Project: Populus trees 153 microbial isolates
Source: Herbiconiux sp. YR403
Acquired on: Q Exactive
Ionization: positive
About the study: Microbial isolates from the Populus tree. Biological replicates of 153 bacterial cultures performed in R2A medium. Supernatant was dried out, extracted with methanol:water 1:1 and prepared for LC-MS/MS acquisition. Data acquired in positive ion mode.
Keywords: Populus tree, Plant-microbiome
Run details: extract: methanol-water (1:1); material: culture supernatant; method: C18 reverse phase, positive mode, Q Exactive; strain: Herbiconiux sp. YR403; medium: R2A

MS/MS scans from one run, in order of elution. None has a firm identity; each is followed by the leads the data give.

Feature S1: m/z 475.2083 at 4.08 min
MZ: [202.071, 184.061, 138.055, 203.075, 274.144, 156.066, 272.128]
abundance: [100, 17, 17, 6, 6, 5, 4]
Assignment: Ranked ion formulas (unconfirmed): C24H31N2O8+ (score 0.76, explains 92%). Top candidate: [M+H]+ of C24H30N2O8. If C24H31N2O8+: assigned ions: 274.144 C16H20NO3+, 272.128 C16H18NO3+, 202.071 C8H12NO5+, 184.061 C8H10NO4+, 156.066 C7H10NO3+, 138.055 C7H8NO2+. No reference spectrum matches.

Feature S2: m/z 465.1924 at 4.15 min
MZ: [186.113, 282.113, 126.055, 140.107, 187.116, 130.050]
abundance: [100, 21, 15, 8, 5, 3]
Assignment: Fragments with one fitting formula: 140.107 C8H14NO+. No formula scored well. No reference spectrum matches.

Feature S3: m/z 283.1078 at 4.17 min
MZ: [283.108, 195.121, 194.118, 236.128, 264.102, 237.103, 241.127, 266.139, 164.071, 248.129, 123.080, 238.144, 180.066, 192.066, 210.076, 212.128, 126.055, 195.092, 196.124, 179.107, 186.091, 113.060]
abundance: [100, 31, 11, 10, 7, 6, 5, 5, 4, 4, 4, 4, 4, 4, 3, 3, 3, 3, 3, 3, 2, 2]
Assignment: Losses from the precursor: CH2O2 to 237.103. Fragments with one fitting formula: 123.080 C8H11O+, 113.060 C6H9O2+. No formula scored well. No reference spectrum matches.

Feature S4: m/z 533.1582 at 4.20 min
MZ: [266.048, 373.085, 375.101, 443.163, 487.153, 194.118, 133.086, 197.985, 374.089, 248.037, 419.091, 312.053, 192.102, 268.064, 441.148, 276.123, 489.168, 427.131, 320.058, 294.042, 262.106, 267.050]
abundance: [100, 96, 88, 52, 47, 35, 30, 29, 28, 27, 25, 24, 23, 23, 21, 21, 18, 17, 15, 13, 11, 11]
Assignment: Losses from the precursor: CO2 to 489.168, CH2O2 to 487.153. Fragments with one fitting formula: 133.086 C6H13O3+. Commonly read as 133.086 (polyethylene glycol unit), though other structures fit. Ranked ion formulas (unconfirmed): C25H29N2O9S+ (score 0.22, explains 100%). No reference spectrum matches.

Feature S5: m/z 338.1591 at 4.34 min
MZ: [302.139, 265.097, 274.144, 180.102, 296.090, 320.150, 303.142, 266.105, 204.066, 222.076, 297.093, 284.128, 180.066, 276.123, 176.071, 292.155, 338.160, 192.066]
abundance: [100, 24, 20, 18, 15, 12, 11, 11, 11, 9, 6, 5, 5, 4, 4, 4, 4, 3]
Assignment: Best ion formula, uncertain: C17H24NO6+. Confidence 0.57.
Peak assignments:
- 180.066 C9H10NO3+
- 180.102 C10H14NO2+
- 204.066 C11H10NO3+
- 222.076 C11H12NO4+
- 274.144 C16H20NO3+
- 276.123 C15H18NO4+
- 284.128 C17H18NO3+
- 302.139 C17H20NO4+
- 320.150 C17H22NO5+
- 338.160 precursor

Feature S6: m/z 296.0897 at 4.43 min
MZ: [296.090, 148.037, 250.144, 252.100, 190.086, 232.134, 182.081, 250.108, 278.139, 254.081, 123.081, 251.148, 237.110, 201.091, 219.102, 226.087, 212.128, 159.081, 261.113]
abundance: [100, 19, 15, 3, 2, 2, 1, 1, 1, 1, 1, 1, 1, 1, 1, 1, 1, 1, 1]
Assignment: Likely formula C15H15NO4 ([M+Na]+, ion C15H15NNaO4+). Confidence 0.86.
Peak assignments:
- 123.081 C8H11O+
- 148.037 C6H7NNaO2+
- 182.081 C9H12NO3+
- 190.086 C11H12NO2+
- 201.091 C13H13O2+
- 219.102 C13H15O3+
- 226.087 C14H12NO2+
- 252.100 C14H15NNaO2+
- 254.081 C15H12NO3+
- 296.090 precursor

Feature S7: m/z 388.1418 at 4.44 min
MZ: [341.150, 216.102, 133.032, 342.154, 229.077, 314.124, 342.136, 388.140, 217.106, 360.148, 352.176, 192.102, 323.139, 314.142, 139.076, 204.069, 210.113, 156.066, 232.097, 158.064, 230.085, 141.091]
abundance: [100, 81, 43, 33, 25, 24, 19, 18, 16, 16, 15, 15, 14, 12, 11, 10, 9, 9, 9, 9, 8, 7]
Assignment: Losses from the precursor: CO to 360.148, CH2O2 to 342.136, C2H2O3 to 314.142. Fragments with one fitting formula: 156.066 C7H10NO3+, 141.091 C8H13O2+. No formula scored well. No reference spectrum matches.

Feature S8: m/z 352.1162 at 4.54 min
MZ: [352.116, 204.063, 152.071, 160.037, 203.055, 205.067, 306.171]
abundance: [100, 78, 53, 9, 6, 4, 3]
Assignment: Likely formula C18H19NO5 ([M+Na]+, ion C18H19NNaO5+). This ion alone may not settle the call. Confidence 0.87.
Peak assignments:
- 152.071 C8H10NO2+
- 160.037 C7H7NNaO2+
- 204.063 C9H11NNaO3+
- 352.116 precursor
